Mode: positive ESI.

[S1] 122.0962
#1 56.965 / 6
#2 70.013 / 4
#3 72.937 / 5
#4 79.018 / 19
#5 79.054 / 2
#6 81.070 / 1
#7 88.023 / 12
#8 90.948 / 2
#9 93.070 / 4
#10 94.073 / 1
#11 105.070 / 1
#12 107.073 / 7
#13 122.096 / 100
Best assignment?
C8H12N+; most likely C8H11N as [M+H]+. No structure assigned. tR 7.5 min.

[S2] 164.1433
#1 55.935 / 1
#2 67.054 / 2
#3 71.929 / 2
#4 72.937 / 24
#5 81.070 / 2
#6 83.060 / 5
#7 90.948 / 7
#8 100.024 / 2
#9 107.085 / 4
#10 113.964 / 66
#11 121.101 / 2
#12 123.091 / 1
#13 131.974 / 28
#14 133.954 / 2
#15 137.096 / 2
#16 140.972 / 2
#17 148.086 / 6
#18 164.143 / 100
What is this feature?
Likely inorganic or metal-containing ion. tR 7.8 min.

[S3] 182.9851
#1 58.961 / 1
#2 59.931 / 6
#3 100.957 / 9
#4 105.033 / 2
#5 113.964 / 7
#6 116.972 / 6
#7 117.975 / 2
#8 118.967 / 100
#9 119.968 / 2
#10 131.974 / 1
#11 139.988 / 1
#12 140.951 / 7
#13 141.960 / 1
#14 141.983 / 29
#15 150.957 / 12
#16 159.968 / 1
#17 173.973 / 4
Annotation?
Likely inorganic or metal-containing ion. tR 7.2 min.

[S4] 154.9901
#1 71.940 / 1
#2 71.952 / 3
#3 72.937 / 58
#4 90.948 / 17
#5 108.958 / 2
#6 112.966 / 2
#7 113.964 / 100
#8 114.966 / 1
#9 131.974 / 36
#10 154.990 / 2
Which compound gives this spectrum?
Likely inorganic or metal-containing ion. tR 7.3 min.

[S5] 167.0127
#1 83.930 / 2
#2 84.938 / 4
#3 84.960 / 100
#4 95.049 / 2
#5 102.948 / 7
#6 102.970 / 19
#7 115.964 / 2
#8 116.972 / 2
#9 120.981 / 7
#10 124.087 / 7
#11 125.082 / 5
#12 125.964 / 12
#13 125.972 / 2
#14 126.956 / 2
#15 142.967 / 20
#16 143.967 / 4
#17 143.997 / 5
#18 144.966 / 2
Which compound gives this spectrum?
Likely inorganic or metal-containing ion. tR 7.4 min.

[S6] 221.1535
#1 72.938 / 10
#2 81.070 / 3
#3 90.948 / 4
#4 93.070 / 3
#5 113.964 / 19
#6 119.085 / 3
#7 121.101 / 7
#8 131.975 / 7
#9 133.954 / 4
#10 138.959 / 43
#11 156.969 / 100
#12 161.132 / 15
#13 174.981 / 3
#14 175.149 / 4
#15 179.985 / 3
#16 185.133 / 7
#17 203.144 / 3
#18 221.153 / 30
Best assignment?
Tentative composition C14H21O2+. Much of the strong signal is not assigned to this ion. tR 7.8 min.

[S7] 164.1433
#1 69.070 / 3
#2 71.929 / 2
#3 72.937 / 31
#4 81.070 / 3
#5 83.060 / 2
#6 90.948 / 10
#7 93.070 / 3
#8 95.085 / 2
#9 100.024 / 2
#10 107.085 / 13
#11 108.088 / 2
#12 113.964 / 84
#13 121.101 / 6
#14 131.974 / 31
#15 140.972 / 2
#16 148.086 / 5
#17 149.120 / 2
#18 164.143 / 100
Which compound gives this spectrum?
Likely inorganic or metal-containing ion. tR 7.5 min.

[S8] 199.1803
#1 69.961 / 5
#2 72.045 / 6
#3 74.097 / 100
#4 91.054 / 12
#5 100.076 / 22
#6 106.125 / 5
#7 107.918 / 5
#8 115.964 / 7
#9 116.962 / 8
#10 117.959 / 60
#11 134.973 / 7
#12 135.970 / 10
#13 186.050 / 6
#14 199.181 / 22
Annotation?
C11H23N2O+; most likely C11H22N2O as [M+H]+. No structure assigned. Likely class: Organic carbonic acids and derivatives. tR 7.4 min.
Peak assignments: 72.045 C3H6NO+; 74.097 C4H12N+; 91.054 C7H7+; 100.076 C5H10NO+; 199.181 precursor
Candidates for C11H22N2O [M+H]+, with the chance of each: 3-cyclohexyl-1,1-diethylurea, CCN(CC)C(=O)NC1CCCCC1, p=49%; not listed, p=51%

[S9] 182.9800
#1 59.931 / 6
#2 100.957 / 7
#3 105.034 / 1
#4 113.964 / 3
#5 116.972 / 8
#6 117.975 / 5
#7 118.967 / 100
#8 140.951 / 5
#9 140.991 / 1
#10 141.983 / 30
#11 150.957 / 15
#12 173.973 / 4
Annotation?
Likely inorganic or metal-containing ion. tR 7.7 min.

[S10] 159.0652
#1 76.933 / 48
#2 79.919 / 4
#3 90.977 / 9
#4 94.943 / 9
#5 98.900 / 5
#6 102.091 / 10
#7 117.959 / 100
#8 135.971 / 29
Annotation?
Likely inorganic or metal-containing ion. tR 7.2 min.

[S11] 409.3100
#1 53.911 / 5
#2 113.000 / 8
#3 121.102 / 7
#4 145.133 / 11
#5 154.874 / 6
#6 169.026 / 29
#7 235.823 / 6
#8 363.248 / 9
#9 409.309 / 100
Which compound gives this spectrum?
Tentative composition C28H41O2+. A better scan would help confirm this. tR 7.6 min.

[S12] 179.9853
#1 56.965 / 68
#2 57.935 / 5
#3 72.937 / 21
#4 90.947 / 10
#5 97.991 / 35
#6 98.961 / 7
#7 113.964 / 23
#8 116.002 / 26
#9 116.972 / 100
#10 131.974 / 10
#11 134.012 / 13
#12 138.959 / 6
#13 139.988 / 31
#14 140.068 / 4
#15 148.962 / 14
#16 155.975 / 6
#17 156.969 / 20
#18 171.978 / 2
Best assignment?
Likely inorganic or metal-containing ion. tR 7.4 min.

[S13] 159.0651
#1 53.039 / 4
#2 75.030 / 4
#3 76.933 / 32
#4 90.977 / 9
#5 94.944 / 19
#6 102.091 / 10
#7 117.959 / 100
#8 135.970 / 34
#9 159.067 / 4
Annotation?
Likely inorganic or metal-containing ion. tR 7.6 min.

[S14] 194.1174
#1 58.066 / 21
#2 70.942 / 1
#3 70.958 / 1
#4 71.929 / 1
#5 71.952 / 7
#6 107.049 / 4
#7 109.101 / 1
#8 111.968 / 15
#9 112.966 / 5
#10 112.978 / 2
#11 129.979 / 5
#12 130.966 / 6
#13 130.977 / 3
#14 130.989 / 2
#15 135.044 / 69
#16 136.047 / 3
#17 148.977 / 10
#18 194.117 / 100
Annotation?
C11H16NO2+; most likely C11H16NO2 as [M]+. No structure assigned. tR 7.7 min.
Peak assignments: 58.066 C3H8N+; 107.049 C7H7O+; 135.044 C8H7O2+; 194.117 precursor
Candidates for C11H16NO2 [M]+, with the chance of each: (4-carboxyphenyl)methyl-trimethylazanium, C[N+](C)(C)Cc1ccc(C(=O)O)cc1, p=53%; not listed, p=47%

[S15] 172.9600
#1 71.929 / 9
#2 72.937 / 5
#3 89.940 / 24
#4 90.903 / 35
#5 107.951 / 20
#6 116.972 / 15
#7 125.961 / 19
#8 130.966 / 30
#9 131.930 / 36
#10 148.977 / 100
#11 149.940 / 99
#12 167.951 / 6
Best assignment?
Likely inorganic or metal-containing ion. tR 7.3 min.

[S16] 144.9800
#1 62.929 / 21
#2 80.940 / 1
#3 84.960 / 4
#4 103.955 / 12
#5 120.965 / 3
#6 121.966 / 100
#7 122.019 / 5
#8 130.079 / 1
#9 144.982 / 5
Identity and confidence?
Likely inorganic or metal-containing ion. tR 7.3 min.

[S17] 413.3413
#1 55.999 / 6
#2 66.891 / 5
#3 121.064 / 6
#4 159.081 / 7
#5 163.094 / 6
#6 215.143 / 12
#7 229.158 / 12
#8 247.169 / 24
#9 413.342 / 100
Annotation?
Tentative composition C28H45O2+. tR 7.8 min.
Peak assignments: 121.064 C8H9O+; 159.081 C11H11O+; 215.143 C15H19O+; 229.158 C16H21O+; 247.169 C16H23O2+; 413.342 precursor
Candidates for C28H44O2 [M+H]+, with the chance of each: (4-hexylcyclohexyl) 4-(4-propylcyclohexyl)benzoate, CCCCCCC1CCC(OC(=O)c2ccc(C3CCC(CCC)CC3)cc2)CC1, p=25%; CCCCCCCCCCC1Cc2cc(O)ccc2C2CCC3(C)C(O)CCC3C12, p=12%; C=C(CCC(C)C1CCC2C3=C(CCC21C)C1(C)CCC(O)CC1C(=C)O3)C(C)C, p=5%; CCCCCCCCCCC1CC2C3CCc4cc(O)ccc4C3CCC2(C)C1O, p=3%; not listed, p=55%

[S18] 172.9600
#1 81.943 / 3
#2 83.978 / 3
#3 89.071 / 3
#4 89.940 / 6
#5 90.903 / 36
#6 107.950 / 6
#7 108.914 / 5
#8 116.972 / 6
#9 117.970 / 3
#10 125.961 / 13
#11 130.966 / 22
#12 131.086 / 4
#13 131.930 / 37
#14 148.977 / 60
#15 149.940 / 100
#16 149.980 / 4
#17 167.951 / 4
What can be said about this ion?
Likely inorganic or metal-containing ion. tR 7.9 min.

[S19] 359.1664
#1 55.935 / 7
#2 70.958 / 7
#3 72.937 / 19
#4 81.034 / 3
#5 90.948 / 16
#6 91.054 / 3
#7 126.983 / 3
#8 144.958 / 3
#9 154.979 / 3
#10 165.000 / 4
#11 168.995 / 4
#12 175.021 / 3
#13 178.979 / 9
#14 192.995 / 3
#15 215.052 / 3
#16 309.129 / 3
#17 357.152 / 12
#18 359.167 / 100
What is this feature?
Reads as iron adduct ion (FeC17H34NOCl+). tR 7.8 min.

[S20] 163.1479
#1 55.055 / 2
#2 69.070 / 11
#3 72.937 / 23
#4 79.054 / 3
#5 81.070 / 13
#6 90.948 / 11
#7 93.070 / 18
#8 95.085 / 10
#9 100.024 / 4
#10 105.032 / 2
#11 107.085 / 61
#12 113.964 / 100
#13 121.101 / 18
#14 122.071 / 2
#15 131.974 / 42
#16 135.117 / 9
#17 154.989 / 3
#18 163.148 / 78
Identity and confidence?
The ion is C12H19+. A better scan would help confirm this. tR 7.7 min.

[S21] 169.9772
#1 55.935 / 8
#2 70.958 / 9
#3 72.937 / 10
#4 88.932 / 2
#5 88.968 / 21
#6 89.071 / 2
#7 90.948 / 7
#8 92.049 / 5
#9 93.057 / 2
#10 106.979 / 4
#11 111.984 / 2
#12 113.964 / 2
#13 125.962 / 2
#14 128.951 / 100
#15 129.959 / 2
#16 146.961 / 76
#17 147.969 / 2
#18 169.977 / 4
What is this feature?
Likely inorganic or metal-containing ion. tR 7.2 min.

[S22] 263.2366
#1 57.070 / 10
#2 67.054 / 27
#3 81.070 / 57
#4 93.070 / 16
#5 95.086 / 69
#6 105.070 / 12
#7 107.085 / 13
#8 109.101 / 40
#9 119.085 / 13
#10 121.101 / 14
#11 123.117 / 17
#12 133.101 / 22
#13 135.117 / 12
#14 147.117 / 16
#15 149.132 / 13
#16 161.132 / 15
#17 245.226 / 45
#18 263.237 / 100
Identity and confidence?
The ion is C18H31O+. Likely class: Fatty Acyls. tR 7.9 min.
Peak assignments: 57.070 C4H9+; 67.054 C5H7+; 81.070 C6H9+; 93.070 C7H9+; 95.086 C7H11+; 105.070 C8H9+; 107.085 C8H11+; 109.101 C8H13+; 119.085 C9H11+; 121.101 C9H13+; 123.117 C9H15+; 133.101 C10H13+; 135.117 C10H15+; 147.117 C11H15+; 149.132 C11H17+; 161.132 C12H17+; 245.226 C18H29+; 263.237 precursor

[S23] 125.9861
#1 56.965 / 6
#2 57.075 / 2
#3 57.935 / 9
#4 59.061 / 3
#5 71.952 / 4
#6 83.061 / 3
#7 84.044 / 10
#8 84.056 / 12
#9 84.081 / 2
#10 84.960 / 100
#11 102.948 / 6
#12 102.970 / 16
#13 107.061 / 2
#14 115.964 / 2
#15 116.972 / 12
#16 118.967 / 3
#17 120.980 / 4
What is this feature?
Likely inorganic or metal-containing ion. tR 7.6 min.

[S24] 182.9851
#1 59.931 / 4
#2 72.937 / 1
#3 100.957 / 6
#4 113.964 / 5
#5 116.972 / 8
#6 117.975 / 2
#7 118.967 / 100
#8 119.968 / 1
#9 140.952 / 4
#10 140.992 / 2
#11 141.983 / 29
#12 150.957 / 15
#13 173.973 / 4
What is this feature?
Likely inorganic or metal-containing ion. tR 7.6 min.

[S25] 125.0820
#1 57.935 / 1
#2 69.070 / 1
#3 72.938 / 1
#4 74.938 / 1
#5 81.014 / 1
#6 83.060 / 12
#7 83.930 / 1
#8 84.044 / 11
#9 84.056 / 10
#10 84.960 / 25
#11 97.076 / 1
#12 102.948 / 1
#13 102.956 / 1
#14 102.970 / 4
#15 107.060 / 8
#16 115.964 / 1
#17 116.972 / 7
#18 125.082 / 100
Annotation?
Fragments with one fitting formula: 84.056 C3H6N3+, 84.044 C4H6NO+, 83.060 C4H7N2+. tR 7.8 min.

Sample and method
Organism: Rattus norvegicus
Instrument: Q Exactive
Preparation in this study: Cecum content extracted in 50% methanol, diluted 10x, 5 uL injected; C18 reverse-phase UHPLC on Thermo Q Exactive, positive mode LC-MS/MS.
Sample: method: C18 reverse phase, positive mode, Q Exactive; material: cecum; extract: 50% MeOH; setting: site MI
Data set: CMI - SEED - Cecum Metabolomics
